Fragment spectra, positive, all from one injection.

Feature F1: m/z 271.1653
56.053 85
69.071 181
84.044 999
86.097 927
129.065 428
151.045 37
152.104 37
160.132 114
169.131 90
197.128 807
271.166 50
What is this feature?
Ion C13H23N2O4+, likely [M+H]+ of C13H22N2O4; structure open. Class: Carboxylic acids and derivatives. RT = 863 s.
Fragment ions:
- 84.044 C4H6NO+
- 86.097 C5H12N+
- 160.132 C8H18NO2+
- 197.128 C10H17N2O2+
- 271.166 C13H23N2O4+ precursor
Structure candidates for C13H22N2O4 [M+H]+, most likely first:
- CCOC(=O)C(NC(=O)C1CCC(=O)N1)C(C)CC (in silico): 21%
- other: 79%

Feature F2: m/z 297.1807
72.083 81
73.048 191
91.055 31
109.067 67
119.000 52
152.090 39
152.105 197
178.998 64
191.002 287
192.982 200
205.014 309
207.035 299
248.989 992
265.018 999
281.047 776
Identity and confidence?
Likely siloxane background ion. RT = 861 s

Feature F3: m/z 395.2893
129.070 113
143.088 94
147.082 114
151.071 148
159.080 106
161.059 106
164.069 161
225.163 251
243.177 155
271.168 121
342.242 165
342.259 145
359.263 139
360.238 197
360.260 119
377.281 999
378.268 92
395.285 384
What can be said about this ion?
Tentative composition C22H39N2O4+. RT = 860 s.
Fragment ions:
- 129.070 C10H9+
- 147.082 C10H11O+
- 151.071 C4H11N2O4+
- 159.080 C11H11O+
- 161.059 C10H9O2+
- 342.242 C22H32NO2+
- 377.281 C22H37N2O3+

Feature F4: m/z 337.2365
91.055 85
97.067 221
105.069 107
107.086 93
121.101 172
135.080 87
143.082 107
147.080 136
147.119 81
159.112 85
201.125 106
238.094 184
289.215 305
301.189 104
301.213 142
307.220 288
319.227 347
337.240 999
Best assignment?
Mass differences fit H2O to 319.227. By mass alone: 121.101 C9H13+, 107.086 C8H11+, 105.069 C8H9+, 91.055 C7H7+. Possible markers: 91.055 (benzyl or tropylium). No formula scored well. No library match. RT = 860 s

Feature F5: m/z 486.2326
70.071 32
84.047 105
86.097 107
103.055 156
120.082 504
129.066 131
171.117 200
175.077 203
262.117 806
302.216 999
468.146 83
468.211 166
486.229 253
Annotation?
By mass alone: 171.117 C13H15+, 129.066 C5H9N2O2+, 103.055 C8H7+, 86.097 C5H12N+. No formula scored well. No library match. RT = 858 s

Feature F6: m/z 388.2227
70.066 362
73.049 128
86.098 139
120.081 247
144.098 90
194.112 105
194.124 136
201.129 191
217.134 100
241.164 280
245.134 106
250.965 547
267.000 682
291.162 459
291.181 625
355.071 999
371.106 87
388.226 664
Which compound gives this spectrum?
The ion is C21H30N3O4+. This scan alone may not settle the call. RT = 862 s

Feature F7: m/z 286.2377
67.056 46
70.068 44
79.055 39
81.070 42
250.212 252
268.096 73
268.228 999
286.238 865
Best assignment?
Ion C16H32NO3+, likely [M+H]+ of C16H31NO3; structure open. This scan alone may not settle the call. RT = 862 s.
Fragment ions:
- 81.070 C6H9+
- 268.228 C16H30NO2+
- 286.238 C16H32NO3+ precursor
Structure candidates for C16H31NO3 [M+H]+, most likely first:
- CC1NC(CCCCCCCCCC(=O)O)CCC1O (in silico): 13%
- other: 87%

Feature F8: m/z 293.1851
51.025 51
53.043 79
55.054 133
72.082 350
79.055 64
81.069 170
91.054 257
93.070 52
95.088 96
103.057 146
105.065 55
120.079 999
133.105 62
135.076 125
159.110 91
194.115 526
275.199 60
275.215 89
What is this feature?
[M+H]+ of C16H24N2O3; probably CCOC(=O)C(Cc1ccccc1)NC(=O)C(N)C(C)C or a near isomer. Class: Carboxylic acids and derivatives. RT = 859 s.
Fragment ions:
- 55.054 C4H7+
- 72.082 C4H10N+
- 79.055 C6H7+
- 81.069 C6H9+
- 91.054 C7H7+
- 93.070 C7H9+
- 105.065 C3H9N2O2+
- 135.076 C4H11N2O3+
Structure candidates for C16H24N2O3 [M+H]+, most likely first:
- CCOC(=O)C(Cc1ccccc1)NC(=O)C(N)C(C)C: 72%
- other: 28%

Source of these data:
Source given for the study: vinegar
MS platform: Agilent 5977B,  TripleTOF5600
Material: commercial vinegar
Study: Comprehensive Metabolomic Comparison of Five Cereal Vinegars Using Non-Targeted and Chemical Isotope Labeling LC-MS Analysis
Tags: GC-MS, LC-MS
